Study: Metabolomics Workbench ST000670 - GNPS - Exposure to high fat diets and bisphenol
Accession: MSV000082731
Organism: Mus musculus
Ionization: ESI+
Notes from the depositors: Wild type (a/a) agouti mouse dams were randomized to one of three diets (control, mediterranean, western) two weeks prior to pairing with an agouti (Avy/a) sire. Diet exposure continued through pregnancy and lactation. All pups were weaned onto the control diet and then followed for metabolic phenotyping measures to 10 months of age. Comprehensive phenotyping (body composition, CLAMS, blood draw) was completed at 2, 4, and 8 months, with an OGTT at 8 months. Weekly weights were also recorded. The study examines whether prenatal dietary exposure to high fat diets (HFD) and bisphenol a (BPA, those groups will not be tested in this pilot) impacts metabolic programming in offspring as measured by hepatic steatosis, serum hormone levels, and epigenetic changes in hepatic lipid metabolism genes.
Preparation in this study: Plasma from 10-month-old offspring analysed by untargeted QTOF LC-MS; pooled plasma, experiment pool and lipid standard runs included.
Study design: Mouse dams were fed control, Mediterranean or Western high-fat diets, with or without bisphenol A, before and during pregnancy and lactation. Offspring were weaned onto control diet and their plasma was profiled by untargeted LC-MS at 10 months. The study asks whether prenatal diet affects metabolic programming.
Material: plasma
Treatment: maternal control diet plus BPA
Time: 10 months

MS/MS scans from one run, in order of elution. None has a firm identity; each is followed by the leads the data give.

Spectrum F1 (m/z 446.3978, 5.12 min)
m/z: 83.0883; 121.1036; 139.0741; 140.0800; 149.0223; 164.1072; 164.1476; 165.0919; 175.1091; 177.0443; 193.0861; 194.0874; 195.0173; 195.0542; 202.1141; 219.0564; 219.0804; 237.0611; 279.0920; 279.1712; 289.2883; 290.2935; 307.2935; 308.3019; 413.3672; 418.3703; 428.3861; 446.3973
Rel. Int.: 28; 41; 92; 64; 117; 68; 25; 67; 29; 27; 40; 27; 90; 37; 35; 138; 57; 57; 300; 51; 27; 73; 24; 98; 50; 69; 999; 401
ion: -; -; C8H11O2+; -; -; C10H14NO+; -; C10H13O2+; -; -; -; -; -; -; -; -; -; -; -; -; -; -; -; -; -; C27H48NO2+ (C2H4 lost); C29H50NO+ (H2O lost); C29H52NO2+ precursor
-> Best ion formula, uncertain: C29H52NO2+. Confidence 0.79.

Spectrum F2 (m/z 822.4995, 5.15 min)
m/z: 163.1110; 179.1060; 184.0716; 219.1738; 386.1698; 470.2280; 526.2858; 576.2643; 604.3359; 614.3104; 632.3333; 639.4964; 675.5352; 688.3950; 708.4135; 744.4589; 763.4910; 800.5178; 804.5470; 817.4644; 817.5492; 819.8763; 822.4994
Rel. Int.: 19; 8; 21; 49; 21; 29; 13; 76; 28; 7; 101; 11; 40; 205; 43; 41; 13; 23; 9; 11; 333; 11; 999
ion: C11H15O+; -; C7H10N3O3+; C15H23O+; -; -; -; C30H39N3NaO7+; -; -; -; -; -; -; -; -; -; -; -; -; -; -; C48H69N3NaO7+ precursor
-> Best ion formula, uncertain: C48H69N3NaO7+. This ion alone may not settle the call. Confidence 0.61.

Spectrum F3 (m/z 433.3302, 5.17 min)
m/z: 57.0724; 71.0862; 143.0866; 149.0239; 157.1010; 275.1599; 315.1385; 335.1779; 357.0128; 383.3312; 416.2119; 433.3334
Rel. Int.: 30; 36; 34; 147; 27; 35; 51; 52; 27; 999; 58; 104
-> The ion is C27H45O4+. A better scan would help confirm this.

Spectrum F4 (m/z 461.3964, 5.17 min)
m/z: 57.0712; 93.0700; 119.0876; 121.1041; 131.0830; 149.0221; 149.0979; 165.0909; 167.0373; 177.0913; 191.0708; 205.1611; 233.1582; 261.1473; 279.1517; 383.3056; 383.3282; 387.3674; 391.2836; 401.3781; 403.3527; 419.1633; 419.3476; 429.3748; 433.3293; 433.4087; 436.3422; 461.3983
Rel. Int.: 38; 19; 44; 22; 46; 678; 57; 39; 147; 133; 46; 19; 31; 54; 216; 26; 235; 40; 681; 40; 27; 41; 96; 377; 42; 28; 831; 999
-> Best ion formula, uncertain: C30H53O3+. A better scan would help confirm this.

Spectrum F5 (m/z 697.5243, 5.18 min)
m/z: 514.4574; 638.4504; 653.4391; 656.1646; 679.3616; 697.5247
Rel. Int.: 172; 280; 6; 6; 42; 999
ion: -; C34H66NNaO6P+ (C3H9N lost); -; -; -; C37H75N2NaO6P+ precursor
-> C37H75N2NaO6P+; most likely C37H75N2O6P as [M+Na]+. No structure assigned. Class: Sphingolipids. Confidence 0.98.

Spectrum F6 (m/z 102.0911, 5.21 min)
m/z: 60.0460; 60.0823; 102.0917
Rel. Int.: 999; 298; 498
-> Best ion formula, uncertain: C5H12NO+. A better scan would help confirm this.

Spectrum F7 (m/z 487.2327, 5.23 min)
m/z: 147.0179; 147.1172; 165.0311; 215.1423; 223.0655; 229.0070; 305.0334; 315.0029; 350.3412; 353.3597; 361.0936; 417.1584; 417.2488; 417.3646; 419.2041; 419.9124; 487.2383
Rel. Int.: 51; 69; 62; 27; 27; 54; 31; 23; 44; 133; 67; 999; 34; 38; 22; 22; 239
ion: -; C11H15+; -; -; -; -; -; -; -; -; C15H23O6P2+ (C9H18 lost); C19H31O6P2+ (C5H10 lost); -; -; -; -; C24H41O6P2+ precursor
-> C24H41O6P2+; most likely C24H40O6P2 as [M+H]+. No structure assigned. Confidence 0.75.
Candidates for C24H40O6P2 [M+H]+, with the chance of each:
  CC(C)(C)COP1OCC2(CO1)COP(Oc1ccc(C(C)(C)C)cc1C(C)(C)C)OC2 (in silico) (0.20)
  something else (0.80)

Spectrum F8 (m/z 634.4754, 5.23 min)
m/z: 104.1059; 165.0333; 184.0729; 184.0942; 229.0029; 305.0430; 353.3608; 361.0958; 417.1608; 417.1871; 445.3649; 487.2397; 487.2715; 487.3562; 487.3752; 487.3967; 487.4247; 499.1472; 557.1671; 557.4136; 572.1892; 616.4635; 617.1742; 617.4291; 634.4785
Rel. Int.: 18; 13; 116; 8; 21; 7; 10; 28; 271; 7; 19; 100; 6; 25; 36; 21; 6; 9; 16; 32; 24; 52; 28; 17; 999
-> Best ion formula, uncertain: C34H69NO7P+. A better scan would help confirm this.

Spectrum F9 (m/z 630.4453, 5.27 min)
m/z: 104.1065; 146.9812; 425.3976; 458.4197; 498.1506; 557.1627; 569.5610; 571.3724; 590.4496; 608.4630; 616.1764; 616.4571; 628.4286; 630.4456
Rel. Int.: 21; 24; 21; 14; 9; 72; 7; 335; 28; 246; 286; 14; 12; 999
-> Likely the lipid PC O-24:0 (C32H66NO7P, [M+Na]+).

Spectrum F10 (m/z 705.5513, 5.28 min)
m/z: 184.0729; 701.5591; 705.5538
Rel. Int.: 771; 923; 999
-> Best ion formula, uncertain: C38H78N2O7P+.

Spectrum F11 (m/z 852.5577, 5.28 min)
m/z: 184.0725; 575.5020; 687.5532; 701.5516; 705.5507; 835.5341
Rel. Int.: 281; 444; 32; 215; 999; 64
ion: C5H15NO4P+; C37H67O4+; -; -; C39H77O10+ (C4H6NO3P lost); C43H80O13P+ (NH3 lost)
-> The ion is C43H83NO13P+. A better scan would help confirm this. Confidence 0.90.

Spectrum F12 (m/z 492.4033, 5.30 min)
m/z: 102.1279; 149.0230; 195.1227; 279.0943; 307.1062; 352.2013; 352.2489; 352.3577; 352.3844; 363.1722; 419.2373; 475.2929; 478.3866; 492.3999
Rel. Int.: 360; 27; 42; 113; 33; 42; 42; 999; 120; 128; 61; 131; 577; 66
ion: -; -; -; -; -; -; C20H34NO4+ (C10H20 lost); C23H46NO+ (C7H8O3 lost); -; -; -; -; C29H52NO4+ (CH2 lost); C30H54NO4+ precursor
-> Best ion formula, uncertain: C30H54NO4+. This spectrum alone may not be enough to confirm it. Confidence 0.73.

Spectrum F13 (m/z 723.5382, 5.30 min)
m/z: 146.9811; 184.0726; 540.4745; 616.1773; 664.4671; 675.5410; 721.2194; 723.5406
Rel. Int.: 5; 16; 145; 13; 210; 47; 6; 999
ion: -; -; -; -; C36H68NNaO6P+ (C3H9N lost); -; -; C39H77N2NaO6P+ precursor
-> A weak lead: SM 34:2;O2, C39H77N2O6P, [M+Na]+. Confidence 0.54.

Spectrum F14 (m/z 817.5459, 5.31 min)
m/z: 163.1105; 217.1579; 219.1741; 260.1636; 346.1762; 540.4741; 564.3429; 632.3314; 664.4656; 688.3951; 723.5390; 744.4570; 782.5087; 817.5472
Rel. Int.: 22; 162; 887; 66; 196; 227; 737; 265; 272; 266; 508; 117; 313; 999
ion: -; C15H21O+; C15H23O+; C16H22NO2+; C18H24N3O4+; -; C33H46N3O5+; C36H46N3O7+ (C12H27N lost); C40H62N3O5+ (C8H11NO2 lost); C40H54N3O7+ (C8H19N lost); -; C44H62N3O7+ (C4H11N lost); C48H68N3O6+ (H2O + NH3 lost); C48H73N4O7+ precursor
-> Best ion formula, uncertain: C48H73N4O7+. Class: Benzene and substituted derivatives. A better scan would help confirm this. Confidence 0.73.

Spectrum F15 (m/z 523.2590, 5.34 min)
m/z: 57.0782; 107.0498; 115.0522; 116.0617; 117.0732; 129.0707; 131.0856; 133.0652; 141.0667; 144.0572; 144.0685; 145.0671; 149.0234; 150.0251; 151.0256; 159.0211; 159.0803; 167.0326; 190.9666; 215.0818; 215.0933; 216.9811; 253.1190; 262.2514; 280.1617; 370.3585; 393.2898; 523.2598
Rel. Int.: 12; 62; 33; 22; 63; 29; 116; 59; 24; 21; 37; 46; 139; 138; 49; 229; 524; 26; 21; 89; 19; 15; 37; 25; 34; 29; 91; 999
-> By mass alone: 131.0856 C10H11+, 129.0707 C10H9+, 107.0498 C7H7O+. No formula scored well. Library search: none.
